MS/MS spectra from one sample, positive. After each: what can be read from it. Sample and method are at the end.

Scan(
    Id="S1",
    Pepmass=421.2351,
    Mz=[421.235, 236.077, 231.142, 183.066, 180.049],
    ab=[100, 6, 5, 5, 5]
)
Composition C25H34NaO4+; not identified further. Another ion of the same compound would help confirm this. Elutes at 4.2 min.

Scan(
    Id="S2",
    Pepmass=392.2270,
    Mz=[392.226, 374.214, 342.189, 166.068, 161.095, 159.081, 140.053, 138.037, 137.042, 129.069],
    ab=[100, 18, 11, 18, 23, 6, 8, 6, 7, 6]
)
Ion formula probably C22H34NO3S+. Elutes at 3.7 min.
Peaks:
392.226 = C22H34NO3S+ precursor
374.214 = C22H32NO2S+ (loss of H2O)
342.189 = C21H28NOS+ (loss of CH6O2)
166.068 = C9H12NS+
161.095 = C11H13O+
159.081 = C11H11O+
140.053 = C7H10NS+
138.037 = C7H8NS+
137.042 = C8H9S+
129.069 = C10H9+

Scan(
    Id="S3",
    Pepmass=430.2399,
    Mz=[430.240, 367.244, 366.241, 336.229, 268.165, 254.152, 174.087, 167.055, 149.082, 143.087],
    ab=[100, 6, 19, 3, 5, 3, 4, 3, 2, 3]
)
Fragments with one fitting formula: 174.087 C6H12N3O3+. No confident formula. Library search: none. Elutes at 3.8 min.

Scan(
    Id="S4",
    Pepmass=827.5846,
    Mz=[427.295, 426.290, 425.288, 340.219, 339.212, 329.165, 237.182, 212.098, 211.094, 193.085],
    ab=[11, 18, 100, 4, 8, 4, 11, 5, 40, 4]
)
Ion formula probably C44H84NaO12+. Elutes at 4.2 min.
Peaks:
339.212 = C26H27+
237.182 = C13H26NaO2+
211.094 = C9H16NaO4+

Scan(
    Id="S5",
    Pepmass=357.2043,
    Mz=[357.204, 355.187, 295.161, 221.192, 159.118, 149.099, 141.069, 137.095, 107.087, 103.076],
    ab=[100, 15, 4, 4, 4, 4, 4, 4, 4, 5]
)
Ion formula probably C20H30NaO4+. This scan alone may not settle the call. Elutes at 4.2 min.
Ranked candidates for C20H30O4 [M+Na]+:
9,13-Epidioxy-8(14)-abieten-18-oic acid, CC(C)C12C=C3CCC4C(C)(C(=O)O)CCCC4(C)C3(CC1)OO2: 0.25
Furanospartinol, CCC(C)C=CC=CC=CC1C=CC(O)C2OC(C)(OC)C(O)C12: 0.06
other: 0.69
Peaks:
357.204 = C20H30NaO4+ precursor
159.118 = C12H15+ (loss of C8H15NaO4)
141.069 = C11H9+
137.095 = C9H13O+
103.076 = C5H11O2+

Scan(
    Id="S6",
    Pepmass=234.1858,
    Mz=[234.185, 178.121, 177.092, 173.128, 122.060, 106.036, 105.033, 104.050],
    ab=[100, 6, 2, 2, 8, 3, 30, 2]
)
[M+H]+ of C15H23NO; best candidate, uncertain: N,N-dibutylbenzamide, CCCCN(CCCC)C(=O)c1ccccc1. Class: Benzene and substituted derivatives. Elutes at 4.5 min.
Ranked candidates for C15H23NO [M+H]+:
N,N-dibutylbenzamide, CCCCN(CCCC)C(=O)c1ccccc1: 0.51
other: 0.49
Peaks:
234.185 = C15H24NO+ precursor
122.060 = C7H8NO+ (loss of C8H16)
105.033 = C7H5O+ (loss of C8H19N)
104.050 = C7H6N+ (loss of C8H18O)

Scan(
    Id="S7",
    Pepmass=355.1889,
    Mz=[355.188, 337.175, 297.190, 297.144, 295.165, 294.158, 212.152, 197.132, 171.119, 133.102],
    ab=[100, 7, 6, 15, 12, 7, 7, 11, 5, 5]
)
Likely formula C20H28O4 ([M+Na]+, ion C20H28NaO4+). Elutes at 3.9 min.
Peaks:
355.188 = C20H28NaO4+ precursor
337.175 = C20H26NaO3+ (loss of H2O)
297.144 = C17H22NaO3+ (loss of C3H6O)
295.165 = C18H24NaO2+ (loss of C2H4O2)
294.158 = C18H23NaO2+•
197.132 = C15H17+ (loss of C5H11NaO4)
133.102 = C10H13+

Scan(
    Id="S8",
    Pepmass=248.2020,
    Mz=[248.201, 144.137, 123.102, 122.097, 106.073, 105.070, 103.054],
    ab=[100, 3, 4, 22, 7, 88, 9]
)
[M+H]+ of C16H25NO; best candidate, uncertain: N-(2-phenylethyl)octanamide, CCCCCCCC(=O)NCCc1ccccc1. Class: Fatty Acyls. Elutes at 4.4 min.
Ranked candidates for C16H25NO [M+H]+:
N-(2-phenylethyl)octanamide, CCCCCCCC(=O)NCCc1ccccc1: 0.56
other: 0.44
Peaks:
248.201 = C16H26NO+ precursor
122.097 = C8H12N+ (loss of C8H14O)
105.070 = C8H9+ (loss of C8H17NO)
103.054 = C8H7+ (loss of C8H19NO)

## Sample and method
Organism: Cyanobacteria
MS platform: maXis
Dataset: Cyanobacteria Plate 32 33 34
Keywords: cyanobacterial extracts
